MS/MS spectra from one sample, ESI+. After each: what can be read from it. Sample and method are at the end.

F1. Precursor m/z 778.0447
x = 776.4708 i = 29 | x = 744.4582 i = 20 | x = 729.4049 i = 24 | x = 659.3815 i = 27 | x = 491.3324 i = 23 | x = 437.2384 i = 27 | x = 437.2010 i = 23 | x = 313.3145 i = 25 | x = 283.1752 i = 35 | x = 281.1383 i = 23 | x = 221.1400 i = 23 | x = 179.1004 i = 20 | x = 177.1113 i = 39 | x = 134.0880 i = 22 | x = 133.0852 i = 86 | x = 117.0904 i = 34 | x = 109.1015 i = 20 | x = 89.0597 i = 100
Low-mass fragments fit 109.1015 C8H13+, 89.0597 C4H9O2+. Possible markers: 89.0597 (polyethylene glycol unit). No confident formula. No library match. It comes off at 7.4 min.

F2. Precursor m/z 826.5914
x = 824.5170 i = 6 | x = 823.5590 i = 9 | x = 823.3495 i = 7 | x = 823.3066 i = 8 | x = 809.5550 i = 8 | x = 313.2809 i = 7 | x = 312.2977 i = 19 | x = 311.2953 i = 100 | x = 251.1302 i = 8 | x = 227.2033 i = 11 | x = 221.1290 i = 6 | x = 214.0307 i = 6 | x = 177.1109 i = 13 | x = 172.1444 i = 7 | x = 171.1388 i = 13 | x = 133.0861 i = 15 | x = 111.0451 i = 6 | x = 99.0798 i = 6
Low-mass fragments fit 171.1388 C10H19O2+, 111.0451 C6H7O2+. No confident formula. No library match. It comes off at 7.9 min.

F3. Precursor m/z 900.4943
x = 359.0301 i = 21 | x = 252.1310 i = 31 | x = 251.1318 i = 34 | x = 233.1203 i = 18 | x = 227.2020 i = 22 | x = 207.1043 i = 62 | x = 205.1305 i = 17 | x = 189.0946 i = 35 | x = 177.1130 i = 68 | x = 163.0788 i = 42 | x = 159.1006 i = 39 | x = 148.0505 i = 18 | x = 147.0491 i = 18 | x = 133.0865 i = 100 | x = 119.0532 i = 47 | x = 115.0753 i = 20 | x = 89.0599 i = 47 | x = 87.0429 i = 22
Low-mass fragments fit 89.0599 C4H9O2+. Possible markers: 89.0599 (polyethylene glycol unit). No confident formula. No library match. It comes off at 8.0 min.

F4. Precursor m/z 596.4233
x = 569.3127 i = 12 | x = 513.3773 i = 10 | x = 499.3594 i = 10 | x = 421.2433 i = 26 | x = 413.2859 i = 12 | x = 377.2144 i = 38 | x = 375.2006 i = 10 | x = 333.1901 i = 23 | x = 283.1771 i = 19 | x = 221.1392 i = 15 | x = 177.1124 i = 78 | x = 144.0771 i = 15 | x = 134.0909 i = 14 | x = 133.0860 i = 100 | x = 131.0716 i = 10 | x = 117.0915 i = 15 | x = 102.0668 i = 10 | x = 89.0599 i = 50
Low-mass fragments fit 117.0915 C6H13O2+, 89.0599 C4H9O2+. Possible markers: 89.0599 (polyethylene glycol unit). No confident formula. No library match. It comes off at 8.1 min.

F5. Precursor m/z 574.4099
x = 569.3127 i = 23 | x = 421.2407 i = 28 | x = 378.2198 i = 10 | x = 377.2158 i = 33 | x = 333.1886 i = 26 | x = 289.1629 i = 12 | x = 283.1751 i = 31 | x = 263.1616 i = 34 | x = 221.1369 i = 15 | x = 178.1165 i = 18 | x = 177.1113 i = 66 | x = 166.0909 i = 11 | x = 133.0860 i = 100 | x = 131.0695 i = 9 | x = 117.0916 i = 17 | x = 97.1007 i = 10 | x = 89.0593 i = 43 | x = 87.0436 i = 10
Low-mass fragments fit 117.0916 C6H13O2+, 97.1007 C7H13+, 89.0593 C4H9O2+, 87.0436 C4H7O2+. Possible markers: 89.0593 (polyethylene glycol unit). No confident formula. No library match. It comes off at 8.2 min.

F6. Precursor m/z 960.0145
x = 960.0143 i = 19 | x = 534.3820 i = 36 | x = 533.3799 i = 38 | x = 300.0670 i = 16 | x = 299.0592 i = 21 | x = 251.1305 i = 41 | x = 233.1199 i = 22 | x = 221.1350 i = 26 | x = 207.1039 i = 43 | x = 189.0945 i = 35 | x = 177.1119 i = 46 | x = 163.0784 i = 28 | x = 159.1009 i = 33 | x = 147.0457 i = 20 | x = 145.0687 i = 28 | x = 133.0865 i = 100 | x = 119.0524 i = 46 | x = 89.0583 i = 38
No confident formula. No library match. It comes off at 8.4 min.

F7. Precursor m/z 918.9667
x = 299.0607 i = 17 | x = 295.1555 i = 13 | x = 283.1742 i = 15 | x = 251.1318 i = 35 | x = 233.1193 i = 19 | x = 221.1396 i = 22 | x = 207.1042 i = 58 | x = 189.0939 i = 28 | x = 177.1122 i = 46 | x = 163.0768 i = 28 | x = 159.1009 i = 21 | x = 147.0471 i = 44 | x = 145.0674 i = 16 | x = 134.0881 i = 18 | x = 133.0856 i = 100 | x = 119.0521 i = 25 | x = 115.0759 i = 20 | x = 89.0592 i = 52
Low-mass fragments fit 115.0759 C6H11O2+, 89.0592 C4H9O2+. Possible markers: 89.0592 (polyethylene glycol unit). No confident formula. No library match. It comes off at 8.5 min.

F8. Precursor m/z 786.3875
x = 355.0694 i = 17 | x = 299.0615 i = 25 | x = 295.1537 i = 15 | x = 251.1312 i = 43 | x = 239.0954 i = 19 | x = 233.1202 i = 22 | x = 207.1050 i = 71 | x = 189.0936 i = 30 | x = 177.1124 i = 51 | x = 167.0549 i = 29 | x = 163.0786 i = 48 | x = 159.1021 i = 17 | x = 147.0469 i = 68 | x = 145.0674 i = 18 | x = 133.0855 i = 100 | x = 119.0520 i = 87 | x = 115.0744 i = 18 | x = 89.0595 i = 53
Low-mass fragments fit 159.1021 C8H15O3+, 89.0595 C4H9O2+. Possible markers: 89.0595 (polyethylene glycol unit). No confident formula. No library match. It comes off at 8.6 min.

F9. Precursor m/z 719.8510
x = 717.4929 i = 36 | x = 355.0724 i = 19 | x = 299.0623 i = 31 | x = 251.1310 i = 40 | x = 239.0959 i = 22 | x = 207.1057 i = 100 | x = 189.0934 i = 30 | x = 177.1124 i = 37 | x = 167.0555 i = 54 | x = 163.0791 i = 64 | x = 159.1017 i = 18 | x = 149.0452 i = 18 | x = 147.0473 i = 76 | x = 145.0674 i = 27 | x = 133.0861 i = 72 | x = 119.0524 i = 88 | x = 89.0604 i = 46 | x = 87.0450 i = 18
Low-mass fragments fit 89.0604 C4H9O2+, 87.0450 C4H7O2+. Possible markers: 89.0604 (polyethylene glycol unit). No confident formula. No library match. It comes off at 8.6 min.

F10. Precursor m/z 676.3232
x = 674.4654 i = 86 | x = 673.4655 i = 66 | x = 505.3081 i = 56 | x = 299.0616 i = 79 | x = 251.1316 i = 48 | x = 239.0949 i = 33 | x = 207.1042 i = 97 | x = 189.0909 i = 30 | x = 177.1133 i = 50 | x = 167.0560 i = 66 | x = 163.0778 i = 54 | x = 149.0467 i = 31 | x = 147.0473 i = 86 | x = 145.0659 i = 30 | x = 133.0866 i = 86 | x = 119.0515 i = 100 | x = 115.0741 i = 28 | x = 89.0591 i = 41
Low-mass fragments fit 89.0591 C4H9O2+. Possible markers: 89.0591 (polyethylene glycol unit). No confident formula. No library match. It comes off at 8.7 min.

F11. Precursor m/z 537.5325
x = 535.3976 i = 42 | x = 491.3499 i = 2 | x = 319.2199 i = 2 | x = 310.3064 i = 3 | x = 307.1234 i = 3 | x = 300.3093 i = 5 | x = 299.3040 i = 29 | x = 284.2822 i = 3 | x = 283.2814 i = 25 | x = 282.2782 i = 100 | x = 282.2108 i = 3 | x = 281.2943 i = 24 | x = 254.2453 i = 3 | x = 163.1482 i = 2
Ion formula probably C34H69N2O2+. This scan alone may not settle the call. Estimated probability 0.72. It comes off at 8.7 min.
Candidates for C34H68N2O2 [M+H]+, with the chance of each: 25% N-[2-(hexadecanoylamino)ethyl]hexadecanamide, CCCCCCCCCCCCCCCC(=O)NCCNC(=O)CCCCCCCCCCCCCCC; 3% 2-hexyl-N-[2-(2-hexyldecanoylamino)ethyl]decanamide, CCCCCCCCC(CCCCCC)C(=O)NCCNC(=O)C(CCCCCC)CCCCCCCC; 72% none of these
Fragment ions: 281.2943 C18H37N2+; 282.2782 C18H36NO+; 299.3040 C18H39N2O+

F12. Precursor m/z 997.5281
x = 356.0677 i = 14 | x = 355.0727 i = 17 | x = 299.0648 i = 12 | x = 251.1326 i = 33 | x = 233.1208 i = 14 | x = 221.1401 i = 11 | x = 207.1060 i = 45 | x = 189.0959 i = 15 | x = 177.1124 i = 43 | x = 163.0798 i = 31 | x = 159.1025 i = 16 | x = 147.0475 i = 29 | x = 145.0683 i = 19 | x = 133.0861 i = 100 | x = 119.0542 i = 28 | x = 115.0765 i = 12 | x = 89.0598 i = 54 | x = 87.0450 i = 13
Low-mass fragments fit 159.1025 C8H15O3+, 89.0598 C4H9O2+, 87.0450 C4H7O2+. Possible markers: 89.0598 (polyethylene glycol unit). No confident formula. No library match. It comes off at 8.9 min.

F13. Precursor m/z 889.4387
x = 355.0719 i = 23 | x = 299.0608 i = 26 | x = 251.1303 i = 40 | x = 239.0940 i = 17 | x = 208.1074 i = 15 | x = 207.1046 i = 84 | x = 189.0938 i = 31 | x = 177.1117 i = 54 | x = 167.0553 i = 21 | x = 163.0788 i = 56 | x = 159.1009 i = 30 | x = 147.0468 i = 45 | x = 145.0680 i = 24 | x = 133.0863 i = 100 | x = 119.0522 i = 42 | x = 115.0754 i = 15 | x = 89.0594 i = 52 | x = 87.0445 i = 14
Low-mass fragments fit 89.0594 C4H9O2+, 87.0445 C4H7O2+. Possible markers: 89.0594 (polyethylene glycol unit). No confident formula. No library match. It comes off at 9.0 min.

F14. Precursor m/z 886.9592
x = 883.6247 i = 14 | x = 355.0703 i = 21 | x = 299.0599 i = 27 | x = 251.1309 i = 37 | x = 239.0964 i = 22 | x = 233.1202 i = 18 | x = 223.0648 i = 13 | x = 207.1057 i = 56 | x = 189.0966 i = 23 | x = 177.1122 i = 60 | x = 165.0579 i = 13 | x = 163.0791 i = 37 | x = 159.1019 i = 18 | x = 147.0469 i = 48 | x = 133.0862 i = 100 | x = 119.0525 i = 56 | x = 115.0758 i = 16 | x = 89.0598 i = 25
Low-mass fragments fit 159.1019 C8H15O3+, 115.0758 C6H11O2+, 89.0598 C4H9O2+. Possible markers: 89.0598 (polyethylene glycol unit). No confident formula. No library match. It comes off at 9.0 min.

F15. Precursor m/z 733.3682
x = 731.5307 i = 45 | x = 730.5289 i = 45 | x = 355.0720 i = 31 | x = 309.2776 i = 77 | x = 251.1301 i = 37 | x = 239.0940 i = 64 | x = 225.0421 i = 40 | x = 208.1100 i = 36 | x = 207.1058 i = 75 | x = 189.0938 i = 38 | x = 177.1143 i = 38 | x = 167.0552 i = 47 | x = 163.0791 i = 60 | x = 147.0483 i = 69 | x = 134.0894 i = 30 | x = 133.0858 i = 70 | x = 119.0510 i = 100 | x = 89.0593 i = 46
Low-mass fragments fit 89.0593 C4H9O2+. Possible markers: 89.0593 (polyethylene glycol unit). No confident formula. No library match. It comes off at 9.1 min.

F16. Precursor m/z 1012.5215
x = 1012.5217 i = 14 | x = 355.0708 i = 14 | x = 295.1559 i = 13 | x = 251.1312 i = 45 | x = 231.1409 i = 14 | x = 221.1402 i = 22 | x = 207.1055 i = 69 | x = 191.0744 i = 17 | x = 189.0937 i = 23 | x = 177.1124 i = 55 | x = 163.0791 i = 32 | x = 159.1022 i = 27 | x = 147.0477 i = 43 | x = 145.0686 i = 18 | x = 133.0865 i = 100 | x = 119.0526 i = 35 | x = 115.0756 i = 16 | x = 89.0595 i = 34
Low-mass fragments fit 159.1022 C8H15O3+, 89.0595 C4H9O2+. Possible markers: 89.0595 (polyethylene glycol unit). No confident formula. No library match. It comes off at 9.3 min.

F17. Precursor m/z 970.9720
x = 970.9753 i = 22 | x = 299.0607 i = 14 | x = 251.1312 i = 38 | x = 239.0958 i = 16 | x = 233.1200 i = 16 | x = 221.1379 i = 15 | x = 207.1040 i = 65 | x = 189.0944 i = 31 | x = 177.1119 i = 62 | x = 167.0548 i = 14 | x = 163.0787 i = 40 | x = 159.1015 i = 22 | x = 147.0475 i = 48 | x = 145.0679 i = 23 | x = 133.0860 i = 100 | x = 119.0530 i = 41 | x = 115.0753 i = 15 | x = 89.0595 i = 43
Low-mass fragments fit 89.0595 C4H9O2+. Possible markers: 89.0595 (polyethylene glycol unit). No confident formula. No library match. It comes off at 9.3 min.

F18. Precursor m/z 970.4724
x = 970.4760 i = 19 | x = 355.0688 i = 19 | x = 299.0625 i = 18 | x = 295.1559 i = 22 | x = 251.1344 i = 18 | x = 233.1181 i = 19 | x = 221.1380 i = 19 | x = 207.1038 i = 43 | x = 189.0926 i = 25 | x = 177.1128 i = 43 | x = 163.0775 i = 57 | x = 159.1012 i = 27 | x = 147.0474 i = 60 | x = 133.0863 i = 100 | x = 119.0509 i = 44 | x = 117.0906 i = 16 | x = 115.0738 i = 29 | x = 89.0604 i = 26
Low-mass fragments fit 89.0604 C4H9O2+. Possible markers: 89.0604 (polyethylene glycol unit). No confident formula. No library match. It comes off at 9.4 min.

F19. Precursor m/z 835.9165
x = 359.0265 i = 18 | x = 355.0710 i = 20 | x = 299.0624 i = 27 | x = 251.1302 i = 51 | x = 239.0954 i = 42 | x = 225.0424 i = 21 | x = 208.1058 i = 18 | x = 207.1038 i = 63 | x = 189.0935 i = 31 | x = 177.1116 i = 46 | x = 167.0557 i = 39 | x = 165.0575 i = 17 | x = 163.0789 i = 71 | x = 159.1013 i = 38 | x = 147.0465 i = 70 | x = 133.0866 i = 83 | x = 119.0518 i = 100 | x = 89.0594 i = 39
Low-mass fragments fit 89.0594 C4H9O2+. Possible markers: 89.0594 (polyethylene glycol unit). No confident formula. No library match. It comes off at 9.5 min.

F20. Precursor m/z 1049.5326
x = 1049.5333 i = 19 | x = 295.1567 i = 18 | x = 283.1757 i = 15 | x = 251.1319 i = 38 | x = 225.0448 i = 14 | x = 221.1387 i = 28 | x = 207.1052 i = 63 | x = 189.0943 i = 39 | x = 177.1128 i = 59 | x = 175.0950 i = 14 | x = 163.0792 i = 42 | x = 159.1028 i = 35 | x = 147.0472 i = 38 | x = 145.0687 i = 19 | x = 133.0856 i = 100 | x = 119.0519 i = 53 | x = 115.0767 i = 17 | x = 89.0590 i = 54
Low-mass fragments fit 89.0590 C4H9O2+. Possible markers: 89.0590 (polyethylene glycol unit). No confident formula. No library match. It comes off at 9.8 min.

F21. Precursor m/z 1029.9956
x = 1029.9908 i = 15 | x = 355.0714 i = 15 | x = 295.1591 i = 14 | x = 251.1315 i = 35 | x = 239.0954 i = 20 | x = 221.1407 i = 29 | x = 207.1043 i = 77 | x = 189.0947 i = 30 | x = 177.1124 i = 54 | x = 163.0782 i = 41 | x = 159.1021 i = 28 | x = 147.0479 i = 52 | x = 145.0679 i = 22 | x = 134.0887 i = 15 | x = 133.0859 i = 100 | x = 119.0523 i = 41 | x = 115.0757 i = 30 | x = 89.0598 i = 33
Low-mass fragments fit 159.1021 C8H15O3+, 115.0757 C6H11O2+, 89.0598 C4H9O2+. Possible markers: 89.0598 (polyethylene glycol unit). No confident formula. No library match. It comes off at 9.8 min.

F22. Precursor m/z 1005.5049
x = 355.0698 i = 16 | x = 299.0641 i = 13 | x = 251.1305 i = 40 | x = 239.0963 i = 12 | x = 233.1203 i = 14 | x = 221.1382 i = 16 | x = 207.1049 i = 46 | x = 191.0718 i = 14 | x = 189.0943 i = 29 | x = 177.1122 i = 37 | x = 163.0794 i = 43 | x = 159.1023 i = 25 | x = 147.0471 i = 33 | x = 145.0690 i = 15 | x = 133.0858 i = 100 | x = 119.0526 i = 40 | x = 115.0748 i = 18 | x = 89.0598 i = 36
Low-mass fragments fit 159.1023 C8H15O3+, 89.0598 C4H9O2+. Possible markers: 89.0598 (polyethylene glycol unit). No confident formula. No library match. It comes off at 9.8 min.

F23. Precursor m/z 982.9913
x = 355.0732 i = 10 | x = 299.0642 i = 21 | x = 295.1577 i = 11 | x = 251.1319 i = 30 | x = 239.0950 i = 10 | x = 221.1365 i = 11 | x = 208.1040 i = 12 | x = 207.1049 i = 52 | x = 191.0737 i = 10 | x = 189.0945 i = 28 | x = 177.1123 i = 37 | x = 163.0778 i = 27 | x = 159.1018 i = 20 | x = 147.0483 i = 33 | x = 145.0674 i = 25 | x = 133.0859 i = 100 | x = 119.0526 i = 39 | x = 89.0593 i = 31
Low-mass fragments fit 89.0593 C4H9O2+. Possible markers: 89.0593 (polyethylene glycol unit). No confident formula. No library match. It comes off at 9.8 min.

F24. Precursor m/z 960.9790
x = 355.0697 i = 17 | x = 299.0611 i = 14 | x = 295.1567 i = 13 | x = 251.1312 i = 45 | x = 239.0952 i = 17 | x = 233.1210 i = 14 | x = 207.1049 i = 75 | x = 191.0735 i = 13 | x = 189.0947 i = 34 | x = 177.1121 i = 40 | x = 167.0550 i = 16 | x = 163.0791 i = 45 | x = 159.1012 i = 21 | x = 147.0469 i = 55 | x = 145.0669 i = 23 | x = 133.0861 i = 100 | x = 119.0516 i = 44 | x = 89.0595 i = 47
Low-mass fragments fit 89.0595 C4H9O2+. Possible markers: 89.0595 (polyethylene glycol unit). No confident formula. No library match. It comes off at 9.8 min.

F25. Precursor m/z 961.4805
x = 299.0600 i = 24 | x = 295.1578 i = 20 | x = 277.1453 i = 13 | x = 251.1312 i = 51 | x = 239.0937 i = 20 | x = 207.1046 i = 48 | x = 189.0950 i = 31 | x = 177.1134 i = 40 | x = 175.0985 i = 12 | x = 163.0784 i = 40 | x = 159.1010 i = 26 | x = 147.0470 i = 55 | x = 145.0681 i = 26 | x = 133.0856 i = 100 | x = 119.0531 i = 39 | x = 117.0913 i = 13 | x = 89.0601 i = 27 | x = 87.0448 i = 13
Low-mass fragments fit 117.0913 C6H13O2+, 89.0601 C4H9O2+, 87.0448 C4H7O2+. Possible markers: 89.0601 (polyethylene glycol unit). No confident formula. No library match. It comes off at 9.9 min.

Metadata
Organism or sample type: Homo sapiens
Instrument: maXis
Sample: side: Left; material: hand skin swab; treatment: immunosuppressant therapy after organ transplant; time: clinic visit; extract: methanol 100%; method: reverse phase C18, ESI positive, maXis Impact HD; clinical group: transplant recipients, chronic illness
Project: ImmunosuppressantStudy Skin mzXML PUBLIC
